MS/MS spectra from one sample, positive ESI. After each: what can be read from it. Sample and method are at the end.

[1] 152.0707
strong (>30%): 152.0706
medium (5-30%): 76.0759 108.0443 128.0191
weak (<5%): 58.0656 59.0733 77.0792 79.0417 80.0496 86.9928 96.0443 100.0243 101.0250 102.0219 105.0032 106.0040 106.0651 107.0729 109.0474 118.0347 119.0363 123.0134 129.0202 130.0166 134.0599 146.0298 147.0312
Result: Likely formula C8H9NO2 ([M+H]+, ion C8H10NO2+). tR 0.3 min.

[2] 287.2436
strong (>30%): 100.0757 [C5H10NO+ (*CCCNC(C)=O)] 171.1492 [C9H19N2O+ (*CCCCNCCCNC(C)=O)]
medium (5-30%): 118.0862 [C5H12NO2+] 287.2436 [precursor]
weak (<5%): 101.0790 156.0657 170.0813 172.1527 269.2333 [C14H29N4O+ (H2O lost)]
Result: [M+H]+ of C14H30N4O2, probably N1,N12-Diacetylspermine, CC(=O)NCCCNCCCCNCCCNC(C)=O. Class: Carboximidic acids and derivatives. tR 0.3 min.
Ranked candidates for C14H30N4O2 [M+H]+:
N1,N12-Diacetylspermine, CC(=O)NCCCNCCCCNCCCNC(C)=O 0.73
none of these 0.27

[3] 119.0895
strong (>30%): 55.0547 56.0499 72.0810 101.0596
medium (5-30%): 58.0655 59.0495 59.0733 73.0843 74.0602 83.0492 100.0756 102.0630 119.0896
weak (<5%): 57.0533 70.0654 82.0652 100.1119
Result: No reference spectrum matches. No formula scored well. tR 0.3 min.

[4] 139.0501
strong (>30%): 112.0392 [C5H6NO2+ (HCN lost)] 121.0396 [C6H5N2O+ (H2O lost)] 139.0500 [precursor]
medium (5-30%): 93.0447 [C5H5N2+ (CH2O2 lost)] 98.9841
weak (<5%): 56.9652 92.0305 95.0603 [C5H7N2+ (CO2 lost)] 96.0443 [C5H6NO+ (HNCO lost)] 122.0431 122.0599
Result: [M+H]+ of C6H6N2O2, probably Urocanic acid, O=C(O)C=Cc1cnc[nH]1. Class: Azoles. tR 0.4 min.
Ranked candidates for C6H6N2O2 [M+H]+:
Urocanic acid, O=C(O)C=Cc1cnc[nH]1 0.86
none of these 0.14

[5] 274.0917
strong (>30%): 70.0654 [C4H8N+] 116.0705 [C5H10NO2+] 121.0284 [C7H5O2+] 128.0706 [C6H10NO2+] 134.0600 [C8H8NO+] 167.0338 [C8H7O4+] 174.9913 175.1190 193.0018 197.0445 [C9H9O5+ (C2H7NO2 lost)] 224.0916 238.1066
medium (5-30%): 60.0449 [C2H6NO+] 72.0810 [C4H10N+] 81.0336 [C5H5O+] 84.0443 [C4H6NO+] 84.0809 [C5H10N+] 85.0285 [C4H5O2+] 86.0965 [C5H12N+] 97.0284 [C5H5O2+] 113.0707 168.1018 [C9H14NO2+] 186.1121 [C9H16NO3+ (C2O4 lost)] 188.0707 206.0808 242.1019 256.1228 274.0939 [precursor]
Result: Tentative composition C11H16NO7+. tR 0.3 min.
Ranked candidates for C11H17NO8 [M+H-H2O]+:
5-N-Acetyl-2-deoxy-2,3-didehydro-neuraminic acid, CC(=O)NC1C(O)C=C(C(=O)O)OC1C(O)C(O)CO 0.25
none of these 0.75

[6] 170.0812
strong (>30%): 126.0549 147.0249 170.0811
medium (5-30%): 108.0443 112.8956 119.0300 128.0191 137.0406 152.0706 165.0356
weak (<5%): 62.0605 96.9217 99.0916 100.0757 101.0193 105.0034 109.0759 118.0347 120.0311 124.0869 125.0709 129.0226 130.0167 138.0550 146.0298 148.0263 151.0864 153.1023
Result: Ion formula C8H12NO3+; adduct and structure open. This ion alone may not settle the call. tR 0.3 min.

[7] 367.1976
strong (>30%): 70.0654 [C4H8N+] 127.0865 [C6H11N2O+] 155.0815 [C7H11N2O2+] 213.1233 [C10H17N2O3+]
medium (5-30%): 116.0706 [C5H10NO2+] 252.1340 [C12H18N3O3+] 367.1975 [precursor]
weak (<5%): 126.0549 128.0901 156.0855 173.0921 195.1123 214.1265 224.1394 270.1448
Result: [M+H]+ of C17H26N4O5; a weak lead is NCC(=O)N1CCCC1C(=O)N1CCCC1C(=O)N1CCCC1C(=O)O or something close to it. Class: Polypeptides. tR 0.4 min.
Ranked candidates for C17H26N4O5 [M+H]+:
NCC(=O)N1CCCC1C(=O)N1CCCC1C(=O)N1CCCC1C(=O)O 0.65
none of these 0.35

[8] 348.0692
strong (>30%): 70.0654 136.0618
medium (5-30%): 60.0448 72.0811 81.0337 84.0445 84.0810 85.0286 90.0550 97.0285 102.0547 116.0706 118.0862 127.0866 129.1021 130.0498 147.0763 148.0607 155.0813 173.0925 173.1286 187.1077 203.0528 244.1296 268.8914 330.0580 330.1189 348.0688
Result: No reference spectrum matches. Candidate ion formulas, none certain: C10H15N5O7P+, score 0.33. Low-mass fragments fit 155.0813 C7H11N2O2+, 147.0763 C5H11N2O3+, 136.0618 C5H6N5+, 130.0498 C5H8NO3+, 129.1021 C6H13N2O+, 127.0866 C6H11N2O+, 118.0862 C5H12NO2+, 116.0706 C5H10NO2+, 102.0547 C4H8NO2+, 97.0285 C5H5O2+, 90.0550 C3H8NO2+, 85.0286 C4H5O2+, 84.0810 C5H10N+, 84.0445 C4H6NO+, 81.0337 C5H5O+, 72.0811 C4H10N+, 70.0654 C4H8N+, 60.0448 C2H6NO+. Commonly read as 136.0618 (protonated adenine), 70.0654 (proline immonium), though other structures fit. tR 0.3 min.

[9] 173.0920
strong (>30%): 70.0654 [C4H8N+] 116.0705 [C5H10NO2+ (C2H3NO lost)]
medium (5-30%): 86.0965 [C5H12N+ (C2HNO3 lost)] 98.9841 127.0865 [C6H11N2O+ (CH2O2 lost)] 173.0918 [precursor]
weak (<5%): 84.0444 85.0285 87.0441 113.0596 114.0549 117.0740 128.0704 [C6H10NO2+ (CH3NO lost)] 155.0812 156.0655
Result: Likely Glycyl-L-proline, NCC(=O)N1CCCC1C(=O)O or a close isomer (C7H12N2O3, [M+H]+). Class: Carboxylic acids and derivatives. tR 0.3 min.
Ranked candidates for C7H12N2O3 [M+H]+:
Glycyl-L-proline, NCC(=O)N1CCCC1C(=O)O 0.86
none of these 0.14

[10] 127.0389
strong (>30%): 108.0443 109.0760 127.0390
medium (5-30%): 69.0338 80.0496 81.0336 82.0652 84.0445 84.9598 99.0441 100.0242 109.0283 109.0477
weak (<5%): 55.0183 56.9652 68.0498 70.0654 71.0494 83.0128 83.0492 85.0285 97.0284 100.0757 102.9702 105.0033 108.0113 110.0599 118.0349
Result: Ion formula C6H7O3+; adduct and structure open. tR 0.3 min.

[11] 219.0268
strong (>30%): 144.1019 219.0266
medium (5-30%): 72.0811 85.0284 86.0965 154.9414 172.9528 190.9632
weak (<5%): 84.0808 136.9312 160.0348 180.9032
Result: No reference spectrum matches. No formula scored well. Low-mass fragments fit 85.0284 C4H5O2+. tR 0.3 min.

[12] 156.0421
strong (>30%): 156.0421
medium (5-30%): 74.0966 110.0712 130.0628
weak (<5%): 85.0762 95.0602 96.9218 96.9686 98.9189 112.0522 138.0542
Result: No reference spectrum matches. No formula scored well. tR 0.3 min.

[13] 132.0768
strong (>30%): 90.0549 [C3H8NO2+ (CH2N2 lost)] 132.0767 [precursor]
medium (5-30%): 86.0965
weak (<5%): 70.0654 72.0810 87.0553 114.0662 114.0913 116.0705
Result: [M+H]+ of C4H9N3O2, probably Creatine, CN(CC(=O)O)C(=N)N. Class: Carboxylic acids and derivatives. tR 0.3 min.
Ranked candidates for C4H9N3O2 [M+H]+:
Creatine, CN(CC(=O)O)C(=N)N 0.89
none of these 0.11

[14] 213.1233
strong (>30%): 70.0654 [C4H8N+] 213.1232 [precursor]
medium (5-30%): 80.0496 [C5H6N+] 116.0706 [C5H10NO2+ (C5H7NO lost)] 138.0549 [C7H8NO2+ (C3H9NO lost)]
weak (<5%): 76.0759 [C3H10NO+] 152.0707 172.9525
Result: Likely Pro-Pro, O=C(O)C1CCCN1C(=O)C1CCCN1 or a close isomer (C10H16N2O3, [M+H]+). Class: Carboxylic acids and derivatives. tR 0.3 min.
Ranked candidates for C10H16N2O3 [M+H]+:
Pro-Pro, O=C(O)C1CCCN1C(=O)C1CCCN1 0.74
none of these 0.26

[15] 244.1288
strong (>30%): 70.0654 [C4H8N+] 83.0604 [C4H7N2+] 84.0444 [C4H6NO+] 116.0706 [C5H10NO2+] 226.1190 [C10H16N3O3+ (H2O lost)] 227.1030 [C10H15N2O4+ (NH3 lost)]
medium (5-30%): 72.0810 [C4H10N+] 81.0336 [C5H5O+] 85.0285 [C4H5O2+] 112.0505 [C4H6N3O+] 113.0345 [C4H5N2O2+] 125.0233 [C6H5O3+] 129.0657 [C5H9N2O2+] 134.0447 [C4H8NO4+] 137.0597 [C8H9O2+] 181.0972 [C9H13N2O2+ (CH5NO2 lost)] 209.0932
weak (<5%): 69.0337 [C4H5O+] 84.0808 [C5H10N+] 97.0284 [C5H5O2+] 101.0597 101.0708 107.0491 111.0439 [C6H7O2+] 114.0914 123.0440 179.0700 228.1059
Result: [M+H]+ of C10H17N3O4; a weak lead is glutaminylproline, NC(=O)CCC(N)C(=O)N1CCCC1C(=O)O or something close to it. Class: Carboxylic acids and derivatives. tR 0.4 min.
Ranked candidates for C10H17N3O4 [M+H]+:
glutaminylproline, NC(=O)CCC(N)C(=O)N1CCCC1C(=O)O 0.65
none of these 0.35

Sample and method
Organism or sample type: Homo sapiens
MS platform: Q Exactive
Preparation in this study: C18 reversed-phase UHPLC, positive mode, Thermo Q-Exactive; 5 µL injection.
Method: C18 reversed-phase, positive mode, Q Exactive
Time: 16:00
Title: SEED - - part 1 Jan 2018
Tags: SEED, Human
